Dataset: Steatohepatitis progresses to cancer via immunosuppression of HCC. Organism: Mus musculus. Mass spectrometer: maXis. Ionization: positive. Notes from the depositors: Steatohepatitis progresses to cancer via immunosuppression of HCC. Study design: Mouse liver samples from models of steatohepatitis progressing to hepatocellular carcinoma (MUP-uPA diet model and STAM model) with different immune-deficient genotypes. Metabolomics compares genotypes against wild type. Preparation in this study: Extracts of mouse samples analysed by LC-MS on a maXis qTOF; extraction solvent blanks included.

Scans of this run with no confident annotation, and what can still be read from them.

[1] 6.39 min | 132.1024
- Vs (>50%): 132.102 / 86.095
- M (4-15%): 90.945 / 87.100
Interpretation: Tentatively Leucine, CC(C)CC(N)C(=O)O or a related isomer (C6H13NO2, [M+H]+). Class: Carboxylic acids and derivatives. Estimated probability 0.60.
Annotated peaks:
- 86.095 C5H12N+ (CH2O2 lost)
- 132.102 C6H14NO2+ precursor
Candidates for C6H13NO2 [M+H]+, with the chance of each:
- Leucine, CC(C)CC(N)C(=O)O 60%
- Isoleucine, CCC(C)C(N)C(=O)O 9%
- something else 31%

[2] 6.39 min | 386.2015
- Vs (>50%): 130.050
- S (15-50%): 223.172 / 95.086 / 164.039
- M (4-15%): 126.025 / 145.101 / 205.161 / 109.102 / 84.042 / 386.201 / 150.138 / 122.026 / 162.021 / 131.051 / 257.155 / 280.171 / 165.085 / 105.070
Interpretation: Tentative composition C19H32NO5S+. A better scan would help confirm this. Estimated probability 0.84.
Annotated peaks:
- 95.086 C7H11+
- 105.070 C8H9+
- 109.102 C8H13+
- 122.026 C3H8NO2S+
- 130.050 C5H8NO3+
- 145.101 C11H13+
- 162.021 C5H8NO3S+
- 164.039 C5H10NO3S+
- 205.161 C11H25OS+
- 386.201 C19H32NO5S+ precursor

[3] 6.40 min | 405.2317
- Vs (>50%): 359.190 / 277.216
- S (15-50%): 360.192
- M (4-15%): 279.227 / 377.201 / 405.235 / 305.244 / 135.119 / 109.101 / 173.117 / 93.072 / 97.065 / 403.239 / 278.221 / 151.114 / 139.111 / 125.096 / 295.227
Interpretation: Neutral losses: C2H4 to 377.201, C2H6O to 359.190.

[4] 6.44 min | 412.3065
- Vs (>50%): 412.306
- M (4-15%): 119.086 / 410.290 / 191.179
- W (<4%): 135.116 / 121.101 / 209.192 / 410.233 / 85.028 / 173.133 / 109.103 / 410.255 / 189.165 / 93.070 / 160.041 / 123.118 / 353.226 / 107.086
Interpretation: Tentative composition C23H42NO5+. Estimated probability 0.63.
Annotated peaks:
- 85.028 C4H5O2+
- 93.070 C7H9+
- 107.086 C8H11+
- 119.086 C9H11+
- 121.101 C9H13+
- 123.118 C9H15+
- 135.116 C10H15+
- 173.133 C13H17+
- 189.165 C14H21+
- 191.179 C14H23+
- 412.306 C23H42NO5+ precursor

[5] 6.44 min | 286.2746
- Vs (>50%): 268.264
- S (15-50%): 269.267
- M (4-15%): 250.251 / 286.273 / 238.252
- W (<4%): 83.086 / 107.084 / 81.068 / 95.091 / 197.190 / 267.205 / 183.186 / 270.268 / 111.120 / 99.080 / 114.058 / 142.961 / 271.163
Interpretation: Tentatively 1-aminoheptadec-3-ene-1,2-diol, CCCCCCCCCCCCCC=CC(O)C(N)O or a related isomer (C17H35NO2, [M+H]+). Estimated probability 0.51.
Annotated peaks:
- 238.252 C16H32N+ (CH4O2 lost)
- 250.251 C17H32N+ (2 H2O lost)
- 268.264 C17H34NO+ (H2O lost)
- 286.273 C17H36NO2+ precursor

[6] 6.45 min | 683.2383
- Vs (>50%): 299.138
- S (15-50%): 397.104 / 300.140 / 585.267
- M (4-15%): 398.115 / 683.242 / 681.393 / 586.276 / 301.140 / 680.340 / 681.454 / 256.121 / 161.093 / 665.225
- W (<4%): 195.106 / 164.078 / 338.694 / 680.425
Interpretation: Candidate ion formulas, none certain: C33H39N4O10S+, score 0.11.

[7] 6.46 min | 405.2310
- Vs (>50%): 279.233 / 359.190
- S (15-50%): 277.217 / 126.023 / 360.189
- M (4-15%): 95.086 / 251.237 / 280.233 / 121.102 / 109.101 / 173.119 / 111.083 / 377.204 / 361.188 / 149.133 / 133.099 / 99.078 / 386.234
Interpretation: Neutral losses: C2H6O to 359.190. Fragments with one fitting formula: 149.133 C11H17+, 121.102 C9H13+, 95.086 C7H11+.

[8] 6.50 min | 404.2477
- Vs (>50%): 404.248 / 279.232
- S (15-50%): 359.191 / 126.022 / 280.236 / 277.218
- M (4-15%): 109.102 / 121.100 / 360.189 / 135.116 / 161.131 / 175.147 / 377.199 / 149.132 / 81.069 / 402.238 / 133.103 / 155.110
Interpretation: Tentatively the lipid FA 18:2;O amide of taurine (C20H37NO5S, [M+H]+). Estimated probability 0.58.
Annotated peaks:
- 81.069 C6H9+
- 109.102 C8H13+
- 121.100 C9H13+
- 126.022 C2H8NO3S+
- 133.103 C10H13+
- 135.116 C10H15+
- 149.132 C11H17+
- 161.131 C12H17+
- 175.147 C13H19+
- 279.232 C18H31O2+
- 359.191 C18H31O5S+ (C2H7N lost)
- 404.248 C20H38NO5S+ precursor
